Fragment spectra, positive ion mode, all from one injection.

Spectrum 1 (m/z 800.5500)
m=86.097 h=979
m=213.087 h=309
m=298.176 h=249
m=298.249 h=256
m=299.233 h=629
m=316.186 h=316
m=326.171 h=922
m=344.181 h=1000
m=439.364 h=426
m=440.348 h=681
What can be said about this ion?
Low-mass fragments fit 86.097 C5H12N+. Eluted at 42.7 min.

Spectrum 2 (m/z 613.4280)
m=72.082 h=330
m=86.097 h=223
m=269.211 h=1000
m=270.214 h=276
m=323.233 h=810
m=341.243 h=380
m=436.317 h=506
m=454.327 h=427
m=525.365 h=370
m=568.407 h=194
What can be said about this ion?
Ion C30H57N6O7+, likely [M+NH4]+ of C30H53N5O7; structure open. Likely class: Peptidomimetics. Eluted at 42.8 min.
Peak assignments: 72.082: C4H10N+; 86.097: C5H12N+; 269.211: C16H29O3+; 323.233: C18H31N2O3+; 341.243: C18H33N2O4+; 525.365: C27H49N4O6+ (loss of C3H8N2O); 568.407: C29H54N5O6+ (loss of CH3NO)
Ranked candidates for C30H53N5O7 [M+NH4]+: 0.14 emericellamide D, CCCCCCC(C)C1CC(=O)NCC(=O)NC(C(C)C)C(=O)NC(CC(C)C)C(=O)NC(C)C(=O)NC(C)C(=O)O1; 0.10 CCCCCCCCC1CC(=O)NCC(=O)NC(C(C)C)C(=O)NC(CC(C)C)C(=O)NC(C)C(=O)NC(C)C(=O)O1 (in silico); 0.05 emericellamide C, CCCCCCCC1OC(=O)C(C)NC(=O)C(C)NC(=O)C(CC(C)C)NC(=O)C(C(C)C)NC(=O)CNC(=O)C1C; 0.71 something else

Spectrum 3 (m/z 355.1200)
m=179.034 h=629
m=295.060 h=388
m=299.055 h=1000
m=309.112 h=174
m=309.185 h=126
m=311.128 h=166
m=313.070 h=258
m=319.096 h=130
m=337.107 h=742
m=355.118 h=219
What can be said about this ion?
Ion C20H19O6+, likely [M+H]+ of C20H18O6; structure open. Eluted at 42.8 min.
Peak assignments: 179.034: C9H7O4+; 295.060: C17H11O5+ (loss of C3H8O); 299.055: C16H11O6+ (loss of C4H8); 309.112: C19H17O4+ (loss of CH2O2); 311.128: C19H19O4+ (loss of CO2); 313.070: C17H13O6+ (loss of C3H6); 319.096: C20H15O4+ (loss of 2 H2O); 337.107: C20H17O5+ (loss of H2O); 355.118: C20H19O6+ precursor

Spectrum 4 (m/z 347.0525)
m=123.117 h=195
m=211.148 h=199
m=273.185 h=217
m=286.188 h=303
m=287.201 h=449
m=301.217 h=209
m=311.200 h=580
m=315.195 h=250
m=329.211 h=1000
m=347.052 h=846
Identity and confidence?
Low-mass fragments fit 123.117 C9H15+. Eluted at 42.8 min.

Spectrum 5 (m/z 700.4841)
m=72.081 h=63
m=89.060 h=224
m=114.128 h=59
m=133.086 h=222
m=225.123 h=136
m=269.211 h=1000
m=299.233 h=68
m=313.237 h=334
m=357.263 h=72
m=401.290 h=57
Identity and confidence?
Tentative composition C34H70NO13+. This ion alone may not settle the call. Eluted at 42.9 min.
Peak assignments: 72.081: C4H10N+; 89.060: C4H9O2+; 114.128: C7H16N+; 133.086: C6H13O3+; 269.211: C16H29O3+; 313.237: C18H33O4+; 357.263: C20H37O5+

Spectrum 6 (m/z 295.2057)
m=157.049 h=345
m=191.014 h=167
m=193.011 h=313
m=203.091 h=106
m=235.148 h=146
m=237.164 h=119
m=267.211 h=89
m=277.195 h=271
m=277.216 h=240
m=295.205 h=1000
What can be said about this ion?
Neutral losses: H2O to 277.195, CO to 267.211. Eluted at 42.9 min.

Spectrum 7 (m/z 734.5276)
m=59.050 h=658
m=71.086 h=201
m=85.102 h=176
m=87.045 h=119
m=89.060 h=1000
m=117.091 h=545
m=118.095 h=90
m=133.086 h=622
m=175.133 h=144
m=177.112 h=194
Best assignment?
Tentatively CCCCCCCCCOCCOCCOCCOCCOCCOCCOCCOCCOCCOCCOCCOCCOCCO or a related isomer (C35H72O14, [M+NH4]+). Likely class: Organooxygen compounds. Eluted at 42.9 min.
Peak assignments: 59.050: C3H7O+; 71.086: C5H11+; 85.102: C6H13+; 87.045: C4H7O2+; 89.060: C4H9O2+; 117.091: C6H13O2+; 133.086: C6H13O3+; 175.133: C9H19O3+; 177.112: C8H17O4+
Ranked candidates for C35H72O14 [M+NH4]+: 0.40 CCCCCCCCCOCCOCCOCCOCCOCCOCCOCCOCCOCCOCCOCCOCCOCCO; 0.60 something else

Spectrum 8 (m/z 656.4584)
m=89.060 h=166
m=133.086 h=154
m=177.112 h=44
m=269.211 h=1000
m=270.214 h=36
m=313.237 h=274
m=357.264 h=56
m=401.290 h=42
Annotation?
Ion C32H66NO12+, likely [M+NH4]+ of C32H62O12; structure open. Eluted at 42.9 min.
Peak assignments: 89.060: C4H9O2+; 133.086: C6H13O3+; 177.112: C8H17O4+; 269.211: C16H29O3+; 313.237: C18H33O4+; 357.264: C20H37O5+
Ranked candidates for C32H62O12 [M+NH4]+: 0.16 O=C(O)CCCCCCCCCCCCCCC(=O)OCCOCCOCCOCCOCCOCCOCCOCCO (in silico); 0.84 something else

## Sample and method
Sample origin: Aspergillus nidulans
Instrument: Q Exactive
Preparation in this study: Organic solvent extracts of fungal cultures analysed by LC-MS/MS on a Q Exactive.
Sample: strain: FGSC A4; genotype: wild type; extract: organic solvent extract
Study: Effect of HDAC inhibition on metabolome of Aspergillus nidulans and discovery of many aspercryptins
